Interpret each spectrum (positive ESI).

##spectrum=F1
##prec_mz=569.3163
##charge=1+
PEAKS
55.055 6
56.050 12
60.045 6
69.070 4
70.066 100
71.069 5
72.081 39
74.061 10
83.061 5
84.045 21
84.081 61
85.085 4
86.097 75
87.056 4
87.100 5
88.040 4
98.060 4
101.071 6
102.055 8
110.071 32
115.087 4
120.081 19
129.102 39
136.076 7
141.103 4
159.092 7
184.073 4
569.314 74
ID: Tentative formulas, best first: C27H45N4O9+ (score 0.11, explains 95%). Small ions: 159.092 C10H11N2+, 136.076 C8H10NO+, 120.081 C8H10N+, 110.071 C5H8N3+, 102.055 C4H8NO2+, 101.071 C4H9N2O+, 86.097 C5H12N+, 84.081 C5H10N+, 84.045 C4H6NO+, 83.061 C4H7N2+, 74.061 C3H8NO+, 72.081 C4H10N+, 70.066 C4H8N+, 60.045 C2H6NO+, 56.050 C3H6N+, 55.055 C4H7+. Commonly read as 120.081 (phenylalanine immonium), 110.071 (histidine immonium), 84.081 (lysine or pipecolate immonium), though other structures fit. tR 139 s.

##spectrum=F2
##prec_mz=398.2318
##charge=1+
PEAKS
60.081 11 C3H10N+
70.066 3
81.070 5 C6H9+
86.097 28 C5H12N+
104.107 100 C5H14NO+
125.000 15 C2H6O4P+
184.073 18 C5H15NO4P+
398.230 37 C17H37NO7P+ precursor
ID: Likely the lipid LPC 9:0 (C17H36NO7P, [M+H]+). tR 139 s.

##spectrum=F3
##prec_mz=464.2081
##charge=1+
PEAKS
55.055 9 C4H7+
56.050 12 C3H6N+
60.045 10 C2H6NO+
69.070 9 C5H9+
70.066 100 C4H8N+
72.081 31 C4H10N+
74.061 9 C3H8NO+
76.022 60 C2H6NS+
79.055 9 C6H7+
83.050 18 C5H7O+
84.045 32 C4H6NO+
84.081 43 C5H10N+
86.097 83 C5H12N+
93.070 9 C7H9+
110.071 28 C5H8N3+
116.016 16 C4H6NOS+
120.081 33 C8H10N+
129.102 24 C6H13N2O+
130.050 18 C5H8NO3+
136.076 9 C8H10NO+
139.112 64 C9H15O+
162.022 34
177.033 9
179.048 67 C5H11N2O3S+
184.073 16 C9H12O4+•
233.059 15
308.090 62 C10H18N3O6S+
317.155 9 C14H25N2O4S+
ID: [M+H]+ of C19H33N3O8S; probably 4-hydroxynonenal glutathione, CCCCCC(O)C(CC=O)SCC(NC(=O)CCC(N)C(=O)O)C(=O)NCC(=O)O or a near isomer. tR 139 s.
Possible structures for C19H33N3O8S [M+H]+ (probability): GSHNA, CCCCCC1OC(O)CC1SCC(NC(=O)CCC(N)C(=O)O)C(=O)NCC(=O)O, p=0.30; 4-hydroxynonenal glutathione, CCCCCC(O)C(CC=O)SCC(NC(=O)CCC(N)C(=O)O)C(=O)NCC(=O)O, p=0.29; none of these, p=0.41

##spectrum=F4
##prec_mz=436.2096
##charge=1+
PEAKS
60.081 15 C3H10N+
69.070 4
70.066 4 C4H8N+
71.073 5
86.097 53 C5H12N+
91.055 4 C7H7+
98.984 3
104.107 100 C5H14NO+
125.000 25 C2H6O4P+
162.022 4
184.073 98 C5H15NO4P+
418.198 6 C19H33NO7P+
436.209 43 C19H35NO8P+ precursor
ID: Best ion formula, uncertain: C19H35NO8P+. tR 140 s.

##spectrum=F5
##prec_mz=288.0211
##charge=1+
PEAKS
65.039 12 C5H5+
66.043 7
68.050 16 C4H6N+
69.053 8
92.050 30 C6H6N+
93.053 31
108.045 67 C6H6NO+
109.048 71
110.060 11 C6H8NO+
111.064 12
132.014 7
133.018 4
156.011 81 C6H6NO2S+
157.015 100
158.007 10
159.010 13 C4H5N3O2S+•
288.020 72 C10H11ClN3O3S+ precursor
ID: Best ion formula, uncertain: C10H11ClN3O3S+. A better scan would help confirm this. tR 141 s.

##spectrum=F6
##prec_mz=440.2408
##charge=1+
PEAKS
60.081 14 C3H10N+
70.066 5 C4H8N+
71.074 4
81.070 5 C6H9+
86.097 50 C5H12N+
98.984 3
104.107 84 C5H14NO+
125.000 26 C2H6O4P+
184.073 100 C5H15NO4P+
422.230 9 C19H37NO7P+
440.240 47 C19H39NO8P+ precursor
ID: A weak lead: PC 11:0, C19H38NO8P, [M+H]+. tR 141 s.

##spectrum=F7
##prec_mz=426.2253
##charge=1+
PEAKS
60.081 13 C3H10N+
67.055 5 C5H7+
70.066 9 C4H8N+
71.073 4
81.070 9 C6H9+
84.081 5 C5H10N+
86.097 50 C5H12N+
104.107 98 C5H14NO+
120.081 9 C8H10N+
125.000 24 C2H6O4P+
184.073 100 C5H15NO4P+
285.169 5 C15H25O5+
408.215 7 C18H35NO7P+
426.224 48 C18H37NO8P+ precursor
ID: A weak lead: LPC 10:1;O, C18H36NO8P, [M+H]+. tR 142 s.

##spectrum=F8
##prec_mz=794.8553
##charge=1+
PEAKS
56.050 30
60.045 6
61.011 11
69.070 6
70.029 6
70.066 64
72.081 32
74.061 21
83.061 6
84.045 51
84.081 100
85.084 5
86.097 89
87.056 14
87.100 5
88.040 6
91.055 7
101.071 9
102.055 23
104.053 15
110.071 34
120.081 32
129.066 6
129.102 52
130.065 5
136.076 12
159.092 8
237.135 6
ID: Small ions: 159.092 C10H11N2+, 129.066 C5H9N2O2+, 120.081 C8H10N+, 110.071 C5H8N3+, 102.055 C4H8NO2+, 101.071 C4H9N2O+, 91.055 C7H7+, 88.040 C3H6NO2+, 87.056 C3H7N2O+, 86.097 C5H12N+, 84.081 C5H10N+, 84.045 C4H6NO+, 83.061 C4H7N2+, 74.061 C3H8NO+, 72.081 C4H10N+, 70.066 C4H8N+, 70.029 C3H4NO+, 69.070 C5H9+, 60.045 C2H6NO+, 56.050 C3H6N+. Commonly read as 120.081 (phenylalanine immonium), 110.071 (histidine immonium), 86.097 (leucine or isoleucine immonium), though other structures fit. tR 143 s.

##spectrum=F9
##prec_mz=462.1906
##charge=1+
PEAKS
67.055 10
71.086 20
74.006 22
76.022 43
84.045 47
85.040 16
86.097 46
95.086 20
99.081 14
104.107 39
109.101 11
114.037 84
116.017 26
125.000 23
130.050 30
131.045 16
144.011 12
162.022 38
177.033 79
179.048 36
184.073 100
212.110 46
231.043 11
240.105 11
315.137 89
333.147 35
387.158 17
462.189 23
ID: Tentative formulas, best first: C19H32N3O8S+ (score 0.14, explains 96%). Small ions: 130.050 C5H8NO3+, 109.101 C8H13+, 104.107 C5H14NO+, 99.081 C6H11O+, 95.086 C7H11+, 86.097 C5H12N+, 85.040 C3H5N2O+, 84.045 C4H6NO+, 71.086 C5H11+, 67.055 C5H7+. Commonly read as 104.107 (choline), 84.045 (glutamate or glutamine fragment), though other structures fit. tR 143 s.

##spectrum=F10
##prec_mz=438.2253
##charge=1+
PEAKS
60.081 14 C3H10N+
67.055 3
70.066 5 C4H8N+
71.074 4
72.081 3
79.055 3
86.097 51 C5H12N+
104.107 100 C5H14NO+
125.000 25 C2H6O4P+
184.073 92 C5H15NO4P+
420.214 6 C19H35NO7P+
438.224 50 C19H37NO8P+ precursor
ID: Likely formula C19H36NO8P ([M+H]+, ion C19H37NO8P+). Likely class: Glycerophospholipids. tR 143 s.

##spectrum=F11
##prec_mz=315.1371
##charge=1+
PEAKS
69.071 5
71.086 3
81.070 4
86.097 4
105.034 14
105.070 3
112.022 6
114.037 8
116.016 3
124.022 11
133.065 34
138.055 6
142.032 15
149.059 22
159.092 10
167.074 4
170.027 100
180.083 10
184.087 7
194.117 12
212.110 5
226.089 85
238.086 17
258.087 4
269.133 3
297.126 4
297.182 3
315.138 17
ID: Tentative formulas, best first: C14H23N2O4S+ (score 0.31, explains 77%). Small ions: 159.092 C10H11N2+. tR 143 s.

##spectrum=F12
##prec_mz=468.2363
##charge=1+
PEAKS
60.081 11 C3H10N+
71.074 3
86.097 39 C5H12N+
104.107 58 C5H14NO+
125.000 23 C2H6O4P+
184.073 100 C5H15NO4P+
450.226 4 C20H37NO8P+
468.235 31 C20H39NO9P+ precursor
ID: A weak lead: LPC 12:2;O2, C20H38NO9P, [M+H]+. tR 144 s.

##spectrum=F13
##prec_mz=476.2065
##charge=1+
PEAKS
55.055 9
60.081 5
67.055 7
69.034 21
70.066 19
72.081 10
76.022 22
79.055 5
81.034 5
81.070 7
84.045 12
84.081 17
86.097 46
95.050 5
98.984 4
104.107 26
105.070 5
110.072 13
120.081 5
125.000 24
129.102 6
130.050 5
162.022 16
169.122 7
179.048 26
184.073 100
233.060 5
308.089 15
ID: Small ions: 110.072 C5H8N3+, 104.107 C5H14NO+, 95.050 C6H7O+, 86.097 C5H12N+, 84.081 C5H10N+, 84.045 C4H6NO+, 81.070 C6H9+, 81.034 C5H5O+, 72.081 C4H10N+, 70.066 C4H8N+, 69.034 C4H5O+, 67.055 C5H7+, 60.081 C3H10N+, 55.055 C4H7+. Commonly read as 104.107 (choline), 84.081 (lysine or pipecolate immonium), 70.066 (proline immonium), though other structures fit. tR 144 s.

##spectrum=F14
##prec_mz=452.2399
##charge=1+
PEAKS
60.081 12 C3H10N+
71.074 4
86.097 43 C5H12N+
104.107 65 C5H14NO+
125.000 24 C2H6O4P+
184.073 100 C5H15NO4P+
434.230 4 C20H37NO7P+
452.240 33 C20H39NO8P+ precursor
ID: Likely formula C20H38NO8P ([M+H]+, ion C20H39NO8P+). Likely class: Glycerophospholipids. tR 145 s.

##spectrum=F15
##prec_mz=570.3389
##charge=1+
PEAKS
60.081 14 C3H10N+
70.066 4 C4H8N+
71.074 5
84.081 3
86.097 46 C5H12N+
104.107 71 C5H14NO+
125.000 25 C2H6O4P+
184.073 100 C5H15NO4P+
412.209 9 C17H35NO8P+
452.240 7 C20H39NO8P+
534.319 8 C26H49NO8P+
552.329 11 C26H51NO9P+
570.340 15 C26H53NO10P+ precursor
ID: A weak lead: LPC 18:1;O3, C26H52NO10P, [M+H]+. tR 146 s.

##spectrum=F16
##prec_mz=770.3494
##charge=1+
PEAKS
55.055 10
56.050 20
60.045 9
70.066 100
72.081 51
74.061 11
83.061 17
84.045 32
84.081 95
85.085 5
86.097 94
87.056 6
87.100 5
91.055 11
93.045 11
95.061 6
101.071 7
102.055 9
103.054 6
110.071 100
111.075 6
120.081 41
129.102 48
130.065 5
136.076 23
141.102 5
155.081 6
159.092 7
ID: Small ions: 159.092 C10H11N2+, 120.081 C8H10N+, 110.071 C5H8N3+, 103.054 C8H7+, 102.055 C4H8NO2+, 101.071 C4H9N2O+, 95.061 C5H7N2+, 93.045 C5H5N2+, 91.055 C7H7+, 87.056 C3H7N2O+, 86.097 C5H12N+, 84.081 C5H10N+, 84.045 C4H6NO+, 83.061 C4H7N2+, 74.061 C3H8NO+, 72.081 C4H10N+, 70.066 C4H8N+, 60.045 C2H6NO+, 56.050 C3H6N+, 55.055 C4H7+. Commonly read as 120.081 (phenylalanine immonium), 110.071 (histidine immonium), 86.097 (leucine or isoleucine immonium), though other structures fit. tR 146 s.

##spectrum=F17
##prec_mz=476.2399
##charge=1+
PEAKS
60.081 14 C3H10N+
71.074 5
86.097 51 C5H12N+
98.984 3
104.107 90 C5H14NO+
125.000 27
184.073 100
458.230 6 C20H38NNaO7P+
476.240 36 C20H40NNaO8P+ precursor
ID: Best ion formula, uncertain: C20H40NNaO8P+. Another ion of the same compound would help confirm this. tR 148 s.

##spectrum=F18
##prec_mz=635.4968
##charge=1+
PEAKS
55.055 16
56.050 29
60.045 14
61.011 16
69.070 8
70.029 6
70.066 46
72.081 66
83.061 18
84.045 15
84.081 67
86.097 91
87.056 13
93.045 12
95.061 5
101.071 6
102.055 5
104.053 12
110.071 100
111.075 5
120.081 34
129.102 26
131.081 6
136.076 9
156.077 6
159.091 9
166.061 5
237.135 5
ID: Small ions: 159.091 C10H11N2+, 156.077 C6H10N3O2+, 136.076 C8H10NO+, 131.081 C5H11N2O2+, 120.081 C8H10N+, 110.071 C5H8N3+, 102.055 C4H8NO2+, 101.071 C4H9N2O+, 95.061 C5H7N2+, 93.045 C5H5N2+, 87.056 C3H7N2O+, 86.097 C5H12N+, 84.081 C5H10N+, 84.045 C4H6NO+, 83.061 C4H7N2+, 72.081 C4H10N+, 70.066 C4H8N+, 70.029 C3H4NO+, 69.070 C5H9+, 60.045 C2H6NO+, 56.050 C3H6N+, 55.055 C4H7+. Commonly read as 120.081 (phenylalanine immonium), 110.071 (histidine immonium), 86.097 (leucine or isoleucine immonium), though other structures fit. tR 149 s.

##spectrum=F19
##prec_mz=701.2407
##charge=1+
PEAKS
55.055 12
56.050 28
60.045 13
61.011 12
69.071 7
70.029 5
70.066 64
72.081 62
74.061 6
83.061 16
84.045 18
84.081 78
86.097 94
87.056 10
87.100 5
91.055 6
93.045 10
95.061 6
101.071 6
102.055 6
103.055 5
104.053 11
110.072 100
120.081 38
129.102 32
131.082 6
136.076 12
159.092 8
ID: Small ions: 159.092 C10H11N2+, 131.082 C5H11N2O2+, 120.081 C8H10N+, 110.072 C5H8N3+, 103.055 C8H7+, 102.055 C4H8NO2+, 101.071 C4H9N2O+, 95.061 C5H7N2+, 93.045 C5H5N2+, 91.055 C7H7+, 87.056 C3H7N2O+, 86.097 C5H12N+, 84.081 C5H10N+, 84.045 C4H6NO+, 83.061 C4H7N2+, 74.061 C3H8NO+, 72.081 C4H10N+, 70.066 C4H8N+, 69.071 C5H9+, 60.045 C2H6NO+, 56.050 C3H6N+, 55.055 C4H7+. Commonly read as 120.081 (phenylalanine immonium), 110.072 (histidine immonium), 86.097 (leucine or isoleucine immonium), though other structures fit. tR 149 s.

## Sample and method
Organism: Golden Syrian hamster
MS platform: Q Exactive Plus
Study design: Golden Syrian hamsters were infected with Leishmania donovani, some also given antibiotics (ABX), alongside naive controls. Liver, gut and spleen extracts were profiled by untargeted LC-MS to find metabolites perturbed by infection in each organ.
Health: infected with Leishmania donovani
Method: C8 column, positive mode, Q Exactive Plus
Material: spleen
Treatment: antibiotics
Study: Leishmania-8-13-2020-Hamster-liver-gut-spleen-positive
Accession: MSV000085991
